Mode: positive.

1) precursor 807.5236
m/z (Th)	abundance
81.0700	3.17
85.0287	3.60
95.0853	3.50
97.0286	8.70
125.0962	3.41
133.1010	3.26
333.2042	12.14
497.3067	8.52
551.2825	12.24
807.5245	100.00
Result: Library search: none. Formula: undetermined. Small ions: 133.1010 C10H13+, 125.0962 C8H13O+, 97.0286 C5H5O2+, 95.0853 C7H11+, 85.0287 C4H5O2+, 81.0700 C6H9+. Eluted at 877 s.

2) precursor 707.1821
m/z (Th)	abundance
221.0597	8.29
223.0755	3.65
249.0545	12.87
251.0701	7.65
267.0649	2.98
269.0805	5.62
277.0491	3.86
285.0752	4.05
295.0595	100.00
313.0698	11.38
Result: Best ion formula, uncertain: C32H35O18+. Confidence 0.62. Eluted at 934 s.
Structure candidates for C32H34O18 [M+H]+, most likely first: O=C(OC1CC(O)(C(=O)O)CC(O)C1O)C1=Cc2cc(O)c(O)cc2C(c2ccc(O)c(O)c2)C1C(=O)OC1CC(O)(C(=O)O)CC(O)C1O 18% | O=C(C=Cc1ccc(O)c2c1C(C(=O)OC1CC(O)(C(=O)O)CC(O)C1O)C(c1ccc(O)c(O)c1)O2)OC1CC(O)(C(=O)O)CC(O)C1O 3% | something else 79%
Peak assignments: 221.0597 C15H9O2+ | 249.0545 C16H9O3+ | 251.0701 C16H11O3+ | 269.0805 C16H13O4+ | 285.0752 C16H13O5+ | 295.0595 C17H11O5+ | 313.0698 C17H13O6+

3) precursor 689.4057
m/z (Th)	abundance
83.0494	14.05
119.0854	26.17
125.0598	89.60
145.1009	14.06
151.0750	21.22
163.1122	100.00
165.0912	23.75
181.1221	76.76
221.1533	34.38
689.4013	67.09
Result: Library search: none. Formula candidates: C42H57O8+ (score 0.44, explains 100%); C30H61N2O15+ (score 0.09, explains 100%). Small ions: 163.1122 C11H15O+, 145.1009 C11H13+, 125.0598 C7H9O2+, 119.0854 C9H11+, 83.0494 C5H7O+. Eluted at 887 s.

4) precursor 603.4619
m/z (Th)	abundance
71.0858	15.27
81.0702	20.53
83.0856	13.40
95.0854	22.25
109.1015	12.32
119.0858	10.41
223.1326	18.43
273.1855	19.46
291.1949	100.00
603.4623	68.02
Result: Best ion formula, uncertain: C37H63O6+. Confidence 0.58. Eluted at 928 s.
Peak assignments: 71.0858 C5H11+ | 81.0702 C6H9+ | 83.0856 C6H11+ | 95.0854 C7H11+ | 109.1015 C8H13+ | 119.0858 C9H11+ | 223.1326 C13H19O3+ | 273.1855 C18H25O2+ | 291.1949 C18H27O3+ | 603.4623 C37H63O6+ (precursor)

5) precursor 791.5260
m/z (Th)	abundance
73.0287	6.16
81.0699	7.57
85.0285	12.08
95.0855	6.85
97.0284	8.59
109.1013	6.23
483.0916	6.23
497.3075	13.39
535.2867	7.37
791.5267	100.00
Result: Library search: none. Formula: undetermined. Small ions: 109.1013 C8H13+, 97.0284 C5H5O2+, 95.0855 C7H11+, 85.0285 C4H5O2+, 81.0699 C6H9+, 73.0287 C3H5O2+. Eluted at 930 s.

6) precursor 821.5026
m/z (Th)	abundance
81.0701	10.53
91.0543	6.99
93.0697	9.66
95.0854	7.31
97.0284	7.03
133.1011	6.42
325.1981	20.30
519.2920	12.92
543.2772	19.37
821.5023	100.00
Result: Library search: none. Formula: undetermined. Small ions: 133.1011 C10H13+, 97.0284 C5H5O2+, 95.0854 C7H11+, 93.0697 C7H9+, 91.0543 C7H7+, 81.0701 C6H9+. Possible markers: 91.0543 (benzyl or tropylium). Eluted at 852 s.

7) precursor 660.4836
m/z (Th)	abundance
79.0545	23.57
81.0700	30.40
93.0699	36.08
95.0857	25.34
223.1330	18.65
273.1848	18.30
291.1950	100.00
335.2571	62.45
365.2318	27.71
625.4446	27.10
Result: Likely formula C39H62O7 ([M+NH4]+, ion C39H66NO7+). Confidence 0.70. Eluted at 877 s.
Peak assignments: 79.0545 C6H7+ | 81.0700 C6H9+ | 93.0699 C7H9+ | 95.0857 C7H11+ | 223.1330 C13H19O3+ | 273.1848 C18H25O2+ | 291.1950 C18H27O3+ | 335.2571 C21H35O3+ | 365.2318 C21H33O5+ | 625.4446 C39H61O6+ loss of H2O + NH3

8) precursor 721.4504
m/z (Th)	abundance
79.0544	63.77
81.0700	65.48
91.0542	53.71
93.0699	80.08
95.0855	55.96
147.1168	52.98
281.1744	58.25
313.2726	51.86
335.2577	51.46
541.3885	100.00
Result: Best ion formula, uncertain: C40H65O11+. Another ion of the same compound would help confirm this. Confidence 0.63. Eluted at 828 s.
Peak assignments: 79.0544 C6H7+ | 81.0700 C6H9+ | 91.0542 C7H7+ | 93.0699 C7H9+ | 95.0855 C7H11+ | 147.1168 C11H15+ | 281.1744 C16H25O4+ | 313.2726 C19H37O3+ | 335.2577 C21H35O3+ | 541.3885 C34H53O5+

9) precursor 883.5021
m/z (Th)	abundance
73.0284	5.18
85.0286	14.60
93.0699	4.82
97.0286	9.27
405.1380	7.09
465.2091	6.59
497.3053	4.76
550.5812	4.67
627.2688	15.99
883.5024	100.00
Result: Likely formula C44H76O16 ([M+Na]+, ion C44H76NaO16+). This scan alone may not settle the call. Confidence 0.75. Eluted at 863 s.
Peak assignments: 73.0284 C3H5O2+ | 85.0286 C4H5O2+ | 93.0699 C7H9+ | 97.0286 C5H5O2+ | 465.2091 C22H34NaO9+ | 883.5024 C44H76NaO16+ (precursor)

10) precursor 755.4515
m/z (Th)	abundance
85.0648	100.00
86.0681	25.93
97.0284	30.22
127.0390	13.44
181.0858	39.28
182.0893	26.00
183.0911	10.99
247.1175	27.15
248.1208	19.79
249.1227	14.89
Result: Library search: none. Formula: undetermined. Small ions: 127.0390 C6H7O3+, 97.0284 C5H5O2+, 85.0648 C5H9O+. Eluted at 829 s.

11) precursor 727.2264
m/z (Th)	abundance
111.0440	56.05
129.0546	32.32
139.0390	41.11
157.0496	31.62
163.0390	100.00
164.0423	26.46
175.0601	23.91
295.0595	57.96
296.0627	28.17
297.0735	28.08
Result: Likely formula C32H36O18 ([M+NH4]+, ion C32H40NO18+). What was isolated is the M+1 isotope of that ion. Confidence 0.89. Eluted at 934 s.

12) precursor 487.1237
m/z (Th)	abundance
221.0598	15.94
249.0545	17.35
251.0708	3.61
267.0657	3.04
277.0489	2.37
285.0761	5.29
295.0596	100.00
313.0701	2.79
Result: Likely formula C24H22O11 ([M+H]+, ion C24H23O11+). Confidence 0.84. Eluted at 937 s.
Peak assignments: 221.0598 C15H9O2+ | 249.0545 C16H9O3+ | 285.0761 C16H13O5+ | 295.0596 C17H11O5+

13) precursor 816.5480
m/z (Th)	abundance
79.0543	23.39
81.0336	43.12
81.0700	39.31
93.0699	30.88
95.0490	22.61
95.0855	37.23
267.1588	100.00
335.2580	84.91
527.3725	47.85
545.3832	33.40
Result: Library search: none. Formula: undetermined. Small ions: 95.0855 C7H11+, 95.0490 C6H7O+, 93.0699 C7H9+, 81.0700 C6H9+, 81.0336 C5H5O+, 79.0543 C6H7+. Eluted at 854 s.

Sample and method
Organism: Solanum lycopersicum
Instrument: Q Exactive
Method: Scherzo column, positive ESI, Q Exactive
Extract: methanol-water (1:1)
Time: 3 days post planting
Material: Seedling
Dataset: Tomato Endophyte Positive Mode
Repository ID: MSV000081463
